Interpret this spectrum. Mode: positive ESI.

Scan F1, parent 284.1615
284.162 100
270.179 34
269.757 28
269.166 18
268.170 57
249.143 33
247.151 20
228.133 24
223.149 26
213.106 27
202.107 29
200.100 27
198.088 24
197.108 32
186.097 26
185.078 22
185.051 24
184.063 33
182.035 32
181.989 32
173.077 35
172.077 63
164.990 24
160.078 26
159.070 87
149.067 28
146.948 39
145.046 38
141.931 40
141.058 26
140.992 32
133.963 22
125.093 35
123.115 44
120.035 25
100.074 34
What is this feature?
Composition C18H22NO2+; not identified further. A better scan would help confirm this. Some main peaks are unassigned, so the spectrum may be mixed. Retention 4.5 min.

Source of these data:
Organism listed for the study: Homo sapiens
Instrument: maXis
Preparation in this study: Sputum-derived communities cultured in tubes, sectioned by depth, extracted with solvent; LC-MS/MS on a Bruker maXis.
Material: sputum culture section
Treatment: untreated
Dataset: 3D WinCF Tubes
